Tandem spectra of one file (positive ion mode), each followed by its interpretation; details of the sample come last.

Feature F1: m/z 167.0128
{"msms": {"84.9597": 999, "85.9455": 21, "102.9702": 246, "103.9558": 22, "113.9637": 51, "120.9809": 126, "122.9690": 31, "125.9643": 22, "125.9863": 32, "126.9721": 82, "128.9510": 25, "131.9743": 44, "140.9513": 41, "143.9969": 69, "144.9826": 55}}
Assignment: Reads as inorganic or metal-containing ion. Confidence 0.80. RT 476 s.

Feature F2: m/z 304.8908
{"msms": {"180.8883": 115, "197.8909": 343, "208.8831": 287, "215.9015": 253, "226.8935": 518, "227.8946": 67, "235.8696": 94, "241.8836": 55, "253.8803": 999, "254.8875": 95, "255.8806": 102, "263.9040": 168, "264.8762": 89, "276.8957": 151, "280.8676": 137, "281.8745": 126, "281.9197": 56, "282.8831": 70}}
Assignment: Reads as inorganic or metal-containing ion. Confidence 0.80. RT 480 s.

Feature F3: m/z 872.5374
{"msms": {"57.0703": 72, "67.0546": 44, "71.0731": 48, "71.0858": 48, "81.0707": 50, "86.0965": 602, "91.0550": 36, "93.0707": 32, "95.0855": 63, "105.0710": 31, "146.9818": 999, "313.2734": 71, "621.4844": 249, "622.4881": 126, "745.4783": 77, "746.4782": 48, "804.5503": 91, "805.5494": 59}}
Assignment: Fragments with one fitting formula: 95.0855 C7H11+, 86.0965 C5H12N+, 81.0707 C6H9+, 57.0703 C4H9+. Formula: undetermined. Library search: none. RT 453 s.

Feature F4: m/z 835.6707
{"msms": {"69.0704": 32, "71.0735": 49, "81.0704": 28, "85.1019": 27, "86.0965": [839, "C5H12N+"], "87.1004": 41, "95.0862": [52, "C7H11+"], "146.9819": [999, "C2H5NaO4P+"], "184.0734": 843, "185.0791": 46, "347.7826": 29, "435.6840": 29, "563.8726": 32, "651.5386": 36, "652.6103": 153, "653.6212": 110, "654.6234": 30, "776.6046": 51}}
Assignment: Tentative composition C47H93N2NaO6P+. Confidence 0.65. RT 456 s.

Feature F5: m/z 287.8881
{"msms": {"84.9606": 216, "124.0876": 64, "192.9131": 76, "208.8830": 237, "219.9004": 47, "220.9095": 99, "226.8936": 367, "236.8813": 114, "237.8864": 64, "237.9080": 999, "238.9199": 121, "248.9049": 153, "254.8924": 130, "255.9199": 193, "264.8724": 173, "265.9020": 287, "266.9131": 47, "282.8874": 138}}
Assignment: Reads as inorganic or metal-containing ion. Confidence 0.80. RT 479 s.

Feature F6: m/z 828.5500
{"msms": {"57.0703": [61, "C4H9+"], "67.0545": [69, "C5H7+"], "71.0732": 48, "71.0857": [47, "C5H11+"], "79.0545": [42, "C6H7+"], "81.0700": [66, "C6H9+"], "86.0964": [680, "C5H12N+"], "91.0541": [60, "C7H7+"], "93.0700": [51, "C7H9+"], "95.0855": [84, "C7H11+"], "105.0698": 38, "119.0855": 39, "146.9818": [999, "C2H5NaO4P+"], "184.0734": 171, "645.4853": 175, "646.4880": 108, "647.5000": 132, "769.4758": [48, "C43H71NaO8P+ loss of C3H9N"]}}
Assignment: Likely formula C46H80NO8P ([M+Na]+, ion C46H80NNaO8P+). Confidence 0.83. RT 457 s.

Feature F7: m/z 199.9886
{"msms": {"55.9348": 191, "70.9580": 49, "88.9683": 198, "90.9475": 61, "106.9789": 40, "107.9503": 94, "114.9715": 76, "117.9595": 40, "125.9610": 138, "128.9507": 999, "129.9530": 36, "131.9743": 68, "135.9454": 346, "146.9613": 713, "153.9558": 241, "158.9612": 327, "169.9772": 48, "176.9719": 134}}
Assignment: Reads as inorganic or metal-containing ion. Confidence 0.80. RT 465 s.

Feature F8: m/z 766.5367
{"msms": {"67.0548": 38, "69.0706": [41, "C5H9+"], "71.0864": [89, "C5H11+"], "81.0705": 39, "83.0860": 26, "86.0965": [433, "C5H12N+"], "95.0862": [54, "C7H11+"], "109.1020": 29, "146.9818": [702, "C2H5NaO4P+"], "184.0734": 999, "185.0793": 35, "281.0537": 25, "381.9492": 27, "459.4948": 25, "474.1812": 27, "583.4780": 104, "707.4725": 75, "737.5222": 25}}
Assignment: Tentative composition C41H78NNaO8P+. This spectrum alone may not be enough to confirm it. Confidence 0.72. RT 449 s.

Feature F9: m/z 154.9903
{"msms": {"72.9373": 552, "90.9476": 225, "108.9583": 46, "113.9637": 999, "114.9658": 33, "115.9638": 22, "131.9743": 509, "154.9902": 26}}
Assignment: Reads as inorganic or metal-containing ion. Confidence 0.80. RT 474 s.

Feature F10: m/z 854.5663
{"msms": {"67.0550": [52, "C5H7+"], "69.0704": 37, "71.0734": 46, "81.0707": 39, "86.0964": [729, "C5H12N+"], "91.0547": [44, "C7H7+"], "95.0860": [70, "C7H11+"], "105.0706": 33, "146.9818": [999, "C2H5NaO4P+"], "184.0736": 625, "508.1264": 38, "634.7592": 43, "671.5134": 173}}
Assignment: Tentatively the lipid PC 40:7 (C48H82NO8P, [M+Na]+). Confidence 0.60. RT 449 s.

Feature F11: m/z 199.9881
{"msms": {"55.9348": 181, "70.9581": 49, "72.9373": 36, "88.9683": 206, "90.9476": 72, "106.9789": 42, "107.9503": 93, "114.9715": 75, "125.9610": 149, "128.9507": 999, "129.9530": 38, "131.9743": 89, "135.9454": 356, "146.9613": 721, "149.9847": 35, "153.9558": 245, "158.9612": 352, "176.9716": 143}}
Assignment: Reads as inorganic or metal-containing ion. Confidence 0.80. RT 476 s.

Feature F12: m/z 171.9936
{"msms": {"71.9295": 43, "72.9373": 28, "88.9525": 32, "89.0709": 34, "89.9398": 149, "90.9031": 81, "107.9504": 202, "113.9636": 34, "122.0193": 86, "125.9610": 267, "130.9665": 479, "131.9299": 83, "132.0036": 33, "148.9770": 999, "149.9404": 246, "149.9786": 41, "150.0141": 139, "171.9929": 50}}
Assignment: Reads as inorganic or metal-containing ion. Confidence 0.80. RT 467 s.

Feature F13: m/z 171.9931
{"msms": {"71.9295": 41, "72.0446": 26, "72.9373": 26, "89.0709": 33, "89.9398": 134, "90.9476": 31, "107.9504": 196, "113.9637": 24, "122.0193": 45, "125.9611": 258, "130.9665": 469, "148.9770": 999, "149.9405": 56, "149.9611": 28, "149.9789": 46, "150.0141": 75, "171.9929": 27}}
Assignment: Reads as inorganic or metal-containing ion. Confidence 0.80. RT 478 s.

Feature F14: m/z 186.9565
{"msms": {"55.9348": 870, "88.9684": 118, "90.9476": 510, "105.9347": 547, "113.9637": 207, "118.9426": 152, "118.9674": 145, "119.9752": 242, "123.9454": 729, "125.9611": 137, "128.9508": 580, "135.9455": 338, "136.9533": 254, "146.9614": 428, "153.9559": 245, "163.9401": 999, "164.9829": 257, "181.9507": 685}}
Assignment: Reads as inorganic or metal-containing ion. Confidence 0.80. RT 478 s.

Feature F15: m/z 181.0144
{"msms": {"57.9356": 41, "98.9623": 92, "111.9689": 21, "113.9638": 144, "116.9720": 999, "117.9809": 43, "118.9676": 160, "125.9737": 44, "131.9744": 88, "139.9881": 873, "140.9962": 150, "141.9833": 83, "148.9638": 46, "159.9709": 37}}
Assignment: Reads as inorganic or metal-containing ion. Confidence 0.80. RT 451 s.

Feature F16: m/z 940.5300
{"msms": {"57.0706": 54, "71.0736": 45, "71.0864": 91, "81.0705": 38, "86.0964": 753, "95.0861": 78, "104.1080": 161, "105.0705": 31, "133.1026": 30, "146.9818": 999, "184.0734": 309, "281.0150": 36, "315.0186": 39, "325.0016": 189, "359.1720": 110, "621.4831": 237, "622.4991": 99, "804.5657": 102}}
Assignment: Fragments with one fitting formula: 95.0861 C7H11+, 86.0964 C5H12N+, 71.0864 C5H11+, 57.0706 C4H9+. Formula: undetermined. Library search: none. RT 461 s.

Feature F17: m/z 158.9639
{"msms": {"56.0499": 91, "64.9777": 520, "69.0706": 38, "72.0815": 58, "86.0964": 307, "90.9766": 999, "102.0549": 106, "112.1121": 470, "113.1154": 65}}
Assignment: Formula: undetermined. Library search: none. RT 447 s.

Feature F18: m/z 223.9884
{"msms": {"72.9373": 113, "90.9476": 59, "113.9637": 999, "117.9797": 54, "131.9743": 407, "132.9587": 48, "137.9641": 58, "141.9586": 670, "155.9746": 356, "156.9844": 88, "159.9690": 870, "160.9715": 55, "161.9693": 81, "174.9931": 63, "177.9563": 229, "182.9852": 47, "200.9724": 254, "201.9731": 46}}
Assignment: Reads as inorganic or metal-containing ion. Confidence 0.80. RT 473 s.

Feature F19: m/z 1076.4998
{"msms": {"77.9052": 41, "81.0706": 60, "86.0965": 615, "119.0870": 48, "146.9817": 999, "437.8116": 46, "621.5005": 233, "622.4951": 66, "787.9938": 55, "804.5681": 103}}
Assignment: Fragments with one fitting formula: 86.0965 C5H12N+, 81.0706 C6H9+. Possible markers: 86.0965 (leucine or isoleucine immonium). Formula: undetermined. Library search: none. RT 456 s.

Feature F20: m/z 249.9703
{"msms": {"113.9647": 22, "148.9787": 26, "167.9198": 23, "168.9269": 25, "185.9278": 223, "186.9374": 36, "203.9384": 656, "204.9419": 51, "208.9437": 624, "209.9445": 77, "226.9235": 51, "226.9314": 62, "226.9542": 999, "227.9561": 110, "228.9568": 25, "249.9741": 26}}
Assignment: Reads as inorganic or metal-containing ion. Confidence 0.80. RT 478 s.

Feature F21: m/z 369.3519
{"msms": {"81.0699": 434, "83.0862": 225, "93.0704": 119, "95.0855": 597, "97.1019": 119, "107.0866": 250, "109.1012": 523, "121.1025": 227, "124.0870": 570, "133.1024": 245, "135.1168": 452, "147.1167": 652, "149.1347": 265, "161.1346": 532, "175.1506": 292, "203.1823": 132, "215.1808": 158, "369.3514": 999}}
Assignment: Composition C27H45+; not identified further. RT 479 s.

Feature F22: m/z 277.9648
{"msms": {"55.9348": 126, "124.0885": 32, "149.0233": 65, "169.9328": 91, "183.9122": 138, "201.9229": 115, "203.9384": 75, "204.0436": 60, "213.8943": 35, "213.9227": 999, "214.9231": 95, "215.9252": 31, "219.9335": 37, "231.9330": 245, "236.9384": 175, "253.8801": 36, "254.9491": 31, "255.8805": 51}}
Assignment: Reads as inorganic or metal-containing ion. Confidence 0.80. RT 468 s.

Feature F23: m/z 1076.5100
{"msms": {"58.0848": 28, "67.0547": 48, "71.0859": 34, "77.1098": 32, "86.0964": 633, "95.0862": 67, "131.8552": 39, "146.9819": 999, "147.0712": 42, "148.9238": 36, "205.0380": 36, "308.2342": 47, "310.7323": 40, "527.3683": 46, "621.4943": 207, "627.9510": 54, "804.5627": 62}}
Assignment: Fragments with one fitting formula: 95.0862 C7H11+, 86.0964 C5H12N+. Possible markers: 86.0964 (leucine or isoleucine immonium). Formula: undetermined. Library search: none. RT 445 s.

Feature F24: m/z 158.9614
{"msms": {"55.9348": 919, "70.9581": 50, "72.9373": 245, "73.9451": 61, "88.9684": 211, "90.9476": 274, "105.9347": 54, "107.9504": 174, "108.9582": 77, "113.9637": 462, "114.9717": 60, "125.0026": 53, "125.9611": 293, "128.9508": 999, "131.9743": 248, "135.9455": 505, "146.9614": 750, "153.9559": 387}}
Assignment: Reads as inorganic or metal-containing ion. Confidence 0.80. RT 479 s.

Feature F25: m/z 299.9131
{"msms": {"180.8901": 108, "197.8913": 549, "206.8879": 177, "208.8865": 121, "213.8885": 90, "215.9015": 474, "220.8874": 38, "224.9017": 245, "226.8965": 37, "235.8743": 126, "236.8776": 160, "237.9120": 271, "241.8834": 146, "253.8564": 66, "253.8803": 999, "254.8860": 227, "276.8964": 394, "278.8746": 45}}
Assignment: Reads as inorganic or metal-containing ion. Confidence 0.80. RT 477 s.

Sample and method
Organism or sample type: Homo sapiens
Mass spectrometer: Q Exactive
Preparation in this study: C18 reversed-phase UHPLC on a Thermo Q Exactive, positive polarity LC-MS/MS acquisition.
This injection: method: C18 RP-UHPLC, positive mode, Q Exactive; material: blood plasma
Dataset: ONR HumanStudy
